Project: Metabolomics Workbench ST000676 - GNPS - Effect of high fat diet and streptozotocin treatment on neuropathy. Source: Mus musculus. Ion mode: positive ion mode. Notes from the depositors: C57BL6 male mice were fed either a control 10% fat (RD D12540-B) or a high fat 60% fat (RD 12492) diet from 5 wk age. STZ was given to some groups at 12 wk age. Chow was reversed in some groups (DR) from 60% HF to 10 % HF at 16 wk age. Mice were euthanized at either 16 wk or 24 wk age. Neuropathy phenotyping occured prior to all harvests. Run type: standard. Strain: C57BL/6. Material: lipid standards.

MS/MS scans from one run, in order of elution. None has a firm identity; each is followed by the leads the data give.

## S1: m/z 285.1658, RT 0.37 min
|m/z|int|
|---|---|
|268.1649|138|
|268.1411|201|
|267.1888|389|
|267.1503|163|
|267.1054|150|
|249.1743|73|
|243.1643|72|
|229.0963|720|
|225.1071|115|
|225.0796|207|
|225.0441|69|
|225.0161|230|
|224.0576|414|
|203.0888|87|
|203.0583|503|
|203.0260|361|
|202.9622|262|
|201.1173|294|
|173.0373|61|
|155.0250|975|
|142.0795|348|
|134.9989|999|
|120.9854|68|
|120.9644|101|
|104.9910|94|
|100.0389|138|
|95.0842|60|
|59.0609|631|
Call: Fragments with one fitting formula: 59.0609 C2H7N2+. No formula scored well. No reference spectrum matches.

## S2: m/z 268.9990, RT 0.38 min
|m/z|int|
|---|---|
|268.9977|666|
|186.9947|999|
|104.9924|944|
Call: Reads as salt cluster ion (C6H9O6Na4+). Estimated probability 0.97.

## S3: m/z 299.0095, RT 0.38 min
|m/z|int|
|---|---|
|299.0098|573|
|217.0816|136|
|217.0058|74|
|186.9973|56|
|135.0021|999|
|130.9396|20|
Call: Ranked ion formulas (unconfirmed): C7H12N2O7PS+ (score 0.12, explains 66%). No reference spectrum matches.

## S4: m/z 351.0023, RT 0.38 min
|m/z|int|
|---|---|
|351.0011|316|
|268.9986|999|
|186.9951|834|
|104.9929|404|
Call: Reads as salt cluster ion (C8H12O8Na5+). Estimated probability 0.88.

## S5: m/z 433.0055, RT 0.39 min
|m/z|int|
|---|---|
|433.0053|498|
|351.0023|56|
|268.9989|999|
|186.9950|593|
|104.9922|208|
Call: Reads as salt cluster ion (C10H15O10Na6+). Estimated probability 0.83.

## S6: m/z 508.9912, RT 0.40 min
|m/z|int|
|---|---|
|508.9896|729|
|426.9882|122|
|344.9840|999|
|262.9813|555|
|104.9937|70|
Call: Likely inorganic or metal-containing ion. Estimated probability 0.80.

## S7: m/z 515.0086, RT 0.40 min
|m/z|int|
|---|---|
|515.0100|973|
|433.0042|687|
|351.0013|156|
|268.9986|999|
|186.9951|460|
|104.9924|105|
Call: Reads as salt cluster ion (C12H18O12Na7+). Estimated probability 0.92.

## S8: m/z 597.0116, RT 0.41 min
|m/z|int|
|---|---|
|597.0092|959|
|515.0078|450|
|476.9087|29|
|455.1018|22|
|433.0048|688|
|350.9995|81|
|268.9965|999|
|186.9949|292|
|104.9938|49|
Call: Reads as salt cluster ion (C14H21O14Na8+). Estimated probability 0.87.

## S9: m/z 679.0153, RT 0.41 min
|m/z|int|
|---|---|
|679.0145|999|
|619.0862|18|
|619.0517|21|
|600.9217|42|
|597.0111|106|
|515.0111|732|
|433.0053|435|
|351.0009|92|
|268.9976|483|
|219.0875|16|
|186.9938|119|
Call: Reads as salt cluster ion (C16H24O16Na9+). Estimated probability 0.87.

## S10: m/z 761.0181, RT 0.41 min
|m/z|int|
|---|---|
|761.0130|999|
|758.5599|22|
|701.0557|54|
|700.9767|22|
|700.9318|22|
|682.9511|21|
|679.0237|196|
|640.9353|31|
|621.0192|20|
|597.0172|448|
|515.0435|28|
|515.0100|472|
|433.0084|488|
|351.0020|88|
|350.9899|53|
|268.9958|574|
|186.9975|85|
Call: Reads as salt cluster ion (C18H27O18Na10+). Estimated probability 0.86.

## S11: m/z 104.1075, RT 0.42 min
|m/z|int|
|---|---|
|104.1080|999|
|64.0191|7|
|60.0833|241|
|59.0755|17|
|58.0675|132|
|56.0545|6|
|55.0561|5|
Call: The ion is C5H14NO+. This scan alone may not settle the call.

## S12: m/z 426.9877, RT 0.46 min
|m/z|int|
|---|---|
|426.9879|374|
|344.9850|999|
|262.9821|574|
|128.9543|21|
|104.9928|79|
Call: Likely inorganic or metal-containing ion. Estimated probability 0.80.

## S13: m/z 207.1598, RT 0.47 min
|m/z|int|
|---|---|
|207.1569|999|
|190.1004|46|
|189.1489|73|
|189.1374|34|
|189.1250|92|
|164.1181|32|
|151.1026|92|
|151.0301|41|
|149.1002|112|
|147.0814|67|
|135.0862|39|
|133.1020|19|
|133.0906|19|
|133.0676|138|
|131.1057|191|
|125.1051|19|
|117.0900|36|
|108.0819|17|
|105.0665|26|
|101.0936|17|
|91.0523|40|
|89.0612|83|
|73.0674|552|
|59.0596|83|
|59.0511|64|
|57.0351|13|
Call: Mass differences fit H2O to 189.1489. Fragments with one fitting formula: 59.0596 C2H7N2+. No formula scored well. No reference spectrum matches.

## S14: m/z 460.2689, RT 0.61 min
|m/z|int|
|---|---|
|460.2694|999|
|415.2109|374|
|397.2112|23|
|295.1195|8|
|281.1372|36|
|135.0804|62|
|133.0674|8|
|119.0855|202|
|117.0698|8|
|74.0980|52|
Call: Best ion formula, uncertain: C26H38NO6+. Estimated probability 0.59.
Peak formulas, by exact mass: m/z 460.2694 C26H38NO6+ precursor | m/z 415.2109 C24H31O6+ | m/z 281.1372 C15H21O5+ | m/z 135.0804 C9H11O+ | m/z 119.0855 C9H11+

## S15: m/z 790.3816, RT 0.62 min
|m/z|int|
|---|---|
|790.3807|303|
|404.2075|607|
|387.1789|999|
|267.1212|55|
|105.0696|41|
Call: Likely formula C22H26O6 ([2M+NH4]+, ion C44H56NO12+). This ion alone may not settle the call. Estimated probability 0.71.
Peak formulas, by exact mass: m/z 790.3807 C44H56NO12+ precursor | m/z 404.2075 C22H30NO6+ | m/z 387.1789 C22H27O6+ | m/z 267.1212 C14H19O5+ | m/z 105.0696 C8H9+

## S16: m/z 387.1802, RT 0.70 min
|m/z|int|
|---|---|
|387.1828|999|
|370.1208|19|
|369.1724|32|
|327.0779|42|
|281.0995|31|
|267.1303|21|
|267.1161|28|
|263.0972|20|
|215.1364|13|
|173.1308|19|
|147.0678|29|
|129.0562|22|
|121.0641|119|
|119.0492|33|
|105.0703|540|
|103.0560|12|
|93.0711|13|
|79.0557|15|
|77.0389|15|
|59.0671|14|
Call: Likely formula C22H26O6 ([M+H]+, ion C22H27O6+). Estimated probability 0.87.
Chance of each structure for C22H26O6 [M+H]+: Cc1ccc(C2OC3COC(c4ccc(C)cc4)OC3C(C(O)CO)O2)cc1 (0.51) | Cc1ccc(C2OCC(C3OC(c4ccc(C)cc4)OC3C(O)CO)O2)cc1 (0.05) | Cc1ccc(C2OCC(C(O)C(O)C3COC(c4ccc(C)cc4)O3)O2)cc1 (0.04) | other (0.40)
Peak formulas, by exact mass: m/z 387.1828 C22H27O6+ precursor | m/z 369.1724 C22H25O5+ | m/z 281.0995 C14H17O6+ | m/z 267.1161 C21H15+ | m/z 121.0641 C8H9O+ | m/z 119.0492 C8H7O+ | m/z 105.0703 C8H9+
